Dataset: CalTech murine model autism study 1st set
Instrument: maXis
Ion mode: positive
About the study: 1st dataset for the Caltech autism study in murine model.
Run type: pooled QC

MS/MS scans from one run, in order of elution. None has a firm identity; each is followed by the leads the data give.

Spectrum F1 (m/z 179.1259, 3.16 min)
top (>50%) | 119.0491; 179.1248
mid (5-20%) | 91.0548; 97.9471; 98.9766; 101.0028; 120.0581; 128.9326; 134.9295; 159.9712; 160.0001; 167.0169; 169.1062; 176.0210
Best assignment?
Best ion formula, uncertain: C11H16NO+. What was isolated is the M+1 isotope of that ion.

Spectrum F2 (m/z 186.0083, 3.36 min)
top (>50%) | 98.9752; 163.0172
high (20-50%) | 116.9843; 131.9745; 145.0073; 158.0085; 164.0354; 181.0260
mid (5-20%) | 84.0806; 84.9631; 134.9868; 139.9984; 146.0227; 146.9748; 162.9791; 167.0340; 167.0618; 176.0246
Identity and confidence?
Formula: undetermined. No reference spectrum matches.

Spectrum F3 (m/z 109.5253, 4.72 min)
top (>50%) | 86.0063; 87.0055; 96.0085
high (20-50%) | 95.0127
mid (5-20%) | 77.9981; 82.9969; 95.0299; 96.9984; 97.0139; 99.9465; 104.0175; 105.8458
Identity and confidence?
Formula: undetermined. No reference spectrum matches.

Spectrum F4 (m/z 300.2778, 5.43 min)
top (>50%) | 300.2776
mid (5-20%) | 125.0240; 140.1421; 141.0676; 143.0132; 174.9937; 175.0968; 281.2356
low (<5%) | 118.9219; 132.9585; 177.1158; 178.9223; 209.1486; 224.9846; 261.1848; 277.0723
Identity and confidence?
Formula: undetermined. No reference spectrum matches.

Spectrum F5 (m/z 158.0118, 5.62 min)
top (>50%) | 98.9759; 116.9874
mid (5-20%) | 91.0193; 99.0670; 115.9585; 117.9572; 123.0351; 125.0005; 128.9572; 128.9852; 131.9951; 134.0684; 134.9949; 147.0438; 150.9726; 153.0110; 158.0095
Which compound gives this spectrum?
Best ion formula, uncertain: C2H8NO5S+. This ion alone may not settle the call. Some main peaks are unassigned, so the spectrum may be mixed.

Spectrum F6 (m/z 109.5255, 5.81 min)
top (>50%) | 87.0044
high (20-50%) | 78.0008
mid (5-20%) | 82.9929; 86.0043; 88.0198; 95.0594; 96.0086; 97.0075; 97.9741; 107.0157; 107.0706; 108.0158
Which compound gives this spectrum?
Formula: undetermined. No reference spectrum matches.

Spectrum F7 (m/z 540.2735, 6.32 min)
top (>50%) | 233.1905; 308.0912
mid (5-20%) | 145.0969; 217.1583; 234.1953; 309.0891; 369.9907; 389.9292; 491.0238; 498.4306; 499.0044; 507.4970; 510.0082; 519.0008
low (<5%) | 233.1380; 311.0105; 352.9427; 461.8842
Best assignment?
Likely formula C26H41N3O7S ([M+H]+, ion C26H42N3O7S+). A better scan would help confirm this.
Peaks:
- 145.0969: C6H13N2O2+
- 217.1583: C15H21O+
- 233.1380: C11H21O5+
- 233.1905: C16H25O+
- 308.0912: C10H18N3O6S+
- 309.0891: C14H17N2O4S+

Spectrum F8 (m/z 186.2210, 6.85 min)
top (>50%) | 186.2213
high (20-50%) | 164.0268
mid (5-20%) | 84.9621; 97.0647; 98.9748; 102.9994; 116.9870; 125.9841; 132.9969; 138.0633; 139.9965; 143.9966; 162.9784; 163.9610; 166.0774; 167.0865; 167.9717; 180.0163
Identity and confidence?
Best ion formula, uncertain: C12H28N+.

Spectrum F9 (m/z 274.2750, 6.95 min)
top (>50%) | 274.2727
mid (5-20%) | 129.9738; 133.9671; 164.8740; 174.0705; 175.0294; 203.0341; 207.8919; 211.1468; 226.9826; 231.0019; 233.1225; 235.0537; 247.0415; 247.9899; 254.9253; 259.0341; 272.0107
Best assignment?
Best ion formula, uncertain: C16H36NO2+. A better scan would help confirm this.

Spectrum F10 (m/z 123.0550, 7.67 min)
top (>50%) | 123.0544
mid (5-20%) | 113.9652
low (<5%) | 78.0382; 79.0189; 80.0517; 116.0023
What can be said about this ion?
Likely formula C6H6N2O ([M+H]+, ion C6H7N2O+).

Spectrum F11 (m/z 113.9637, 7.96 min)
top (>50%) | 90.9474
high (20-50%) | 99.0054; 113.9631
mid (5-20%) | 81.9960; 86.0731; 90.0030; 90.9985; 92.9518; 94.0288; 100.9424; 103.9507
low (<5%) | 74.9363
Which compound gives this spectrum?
Reads as inorganic or metal-containing ion.

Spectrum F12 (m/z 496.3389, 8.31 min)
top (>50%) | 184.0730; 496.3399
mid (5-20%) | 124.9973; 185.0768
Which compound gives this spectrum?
Ion formula C24H51NO7P+; adduct and structure open. A better scan would help confirm this.
Peaks:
- 184.0730: C5H15NO4P+
- 496.3399: precursor

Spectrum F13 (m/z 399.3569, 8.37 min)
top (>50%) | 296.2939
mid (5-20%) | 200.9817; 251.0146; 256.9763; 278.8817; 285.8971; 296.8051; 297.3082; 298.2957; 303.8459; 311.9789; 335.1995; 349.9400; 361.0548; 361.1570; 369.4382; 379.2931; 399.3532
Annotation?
Likely formula C23H46N2O3 ([M+H]+, ion C23H47N2O3+). Likely class: Carboxylic acids and derivatives.
Peaks:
- 296.2939: C19H38NO+
- 399.3532: precursor
Candidates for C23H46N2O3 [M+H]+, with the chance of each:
- pendecamaine, CCCCCCCCCCCCCCCC(=O)NCCC[N+](C)(C)CC(=O)[O-] 49%
- something else 51%

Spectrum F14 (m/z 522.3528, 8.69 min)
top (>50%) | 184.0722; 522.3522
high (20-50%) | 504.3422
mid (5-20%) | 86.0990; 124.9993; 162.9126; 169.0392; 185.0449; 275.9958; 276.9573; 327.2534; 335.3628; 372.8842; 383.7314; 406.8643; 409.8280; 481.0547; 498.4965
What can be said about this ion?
Best ion formula, uncertain: C26H53NO7P+.

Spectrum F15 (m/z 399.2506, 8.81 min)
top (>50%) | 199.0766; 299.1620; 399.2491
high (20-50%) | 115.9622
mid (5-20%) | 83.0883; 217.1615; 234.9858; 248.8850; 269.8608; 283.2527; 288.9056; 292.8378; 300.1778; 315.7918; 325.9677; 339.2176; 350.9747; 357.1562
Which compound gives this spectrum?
[M+H]+ of C18H39O7P; best candidate, uncertain: Tri(butoxyethyl)phosphate, CCCCOCCOP(=O)(OCCOCCCC)OCCOCCCC. Some main peaks are unassigned, so the spectrum may be mixed.
